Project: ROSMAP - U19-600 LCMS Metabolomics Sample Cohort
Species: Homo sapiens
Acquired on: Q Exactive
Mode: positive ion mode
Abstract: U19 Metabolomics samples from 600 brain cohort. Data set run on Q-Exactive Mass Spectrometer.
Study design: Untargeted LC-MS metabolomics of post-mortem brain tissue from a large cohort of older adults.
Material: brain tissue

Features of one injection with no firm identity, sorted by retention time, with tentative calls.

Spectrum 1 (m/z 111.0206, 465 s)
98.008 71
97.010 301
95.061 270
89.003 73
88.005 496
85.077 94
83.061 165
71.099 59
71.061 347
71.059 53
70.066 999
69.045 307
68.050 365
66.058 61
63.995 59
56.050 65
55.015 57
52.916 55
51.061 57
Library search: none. No formula scored well.

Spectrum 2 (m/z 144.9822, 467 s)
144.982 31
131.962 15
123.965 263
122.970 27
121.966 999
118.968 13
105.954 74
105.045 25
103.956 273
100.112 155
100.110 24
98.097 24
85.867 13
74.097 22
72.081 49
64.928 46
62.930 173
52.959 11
Reads as inorganic or metal-containing ion. Confidence 0.80.

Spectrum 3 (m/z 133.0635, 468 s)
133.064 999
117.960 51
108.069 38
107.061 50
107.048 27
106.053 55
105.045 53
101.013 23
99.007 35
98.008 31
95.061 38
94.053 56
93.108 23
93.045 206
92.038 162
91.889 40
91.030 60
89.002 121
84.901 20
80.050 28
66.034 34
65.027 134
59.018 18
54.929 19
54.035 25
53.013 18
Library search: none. No formula scored well. Losses from the precursor: HCN to 106.053. By mass alone: 105.045 C6H5N2+, 95.061 C5H7N2+, 93.045 C5H5N2+, 91.030 C5H3N2+, 66.034 C4H4N+.

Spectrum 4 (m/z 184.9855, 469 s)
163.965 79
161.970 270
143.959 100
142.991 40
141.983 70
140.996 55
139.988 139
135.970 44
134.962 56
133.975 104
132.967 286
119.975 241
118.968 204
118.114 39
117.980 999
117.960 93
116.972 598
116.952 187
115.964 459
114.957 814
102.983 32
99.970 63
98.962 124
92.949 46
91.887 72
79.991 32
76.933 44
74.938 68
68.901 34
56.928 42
Reads as inorganic or metal-containing ion. Confidence 0.80.

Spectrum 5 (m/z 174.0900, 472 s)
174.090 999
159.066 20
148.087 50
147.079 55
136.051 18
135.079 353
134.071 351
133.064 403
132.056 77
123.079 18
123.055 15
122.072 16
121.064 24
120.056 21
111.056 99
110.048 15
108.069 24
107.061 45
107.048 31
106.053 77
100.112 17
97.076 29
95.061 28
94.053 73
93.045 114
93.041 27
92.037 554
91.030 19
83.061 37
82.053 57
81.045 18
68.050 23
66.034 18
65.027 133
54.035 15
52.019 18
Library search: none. No formula scored well. By mass alone: 134.071 C7H8N3+, 132.056 C7H6N3+, 107.061 C6H7N2+, 97.076 C5H9N2+.

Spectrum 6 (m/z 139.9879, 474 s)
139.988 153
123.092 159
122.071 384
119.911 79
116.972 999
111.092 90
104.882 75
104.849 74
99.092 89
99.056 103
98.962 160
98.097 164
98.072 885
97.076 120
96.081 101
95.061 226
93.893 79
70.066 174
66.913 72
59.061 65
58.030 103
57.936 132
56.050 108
Reads as inorganic or metal-containing ion. This scan alone may not settle the call. Confidence 0.78.

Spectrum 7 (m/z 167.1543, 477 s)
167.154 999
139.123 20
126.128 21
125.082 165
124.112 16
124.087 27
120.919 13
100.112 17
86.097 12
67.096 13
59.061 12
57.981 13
Tentative composition C10H19N2+. This scan alone may not settle the call.

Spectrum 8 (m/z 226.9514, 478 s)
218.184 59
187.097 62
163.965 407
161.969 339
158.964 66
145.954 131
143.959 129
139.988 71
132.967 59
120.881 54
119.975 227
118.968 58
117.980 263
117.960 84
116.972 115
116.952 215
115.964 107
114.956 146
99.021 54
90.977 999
Reads as inorganic or metal-containing ion. Confidence 0.80.
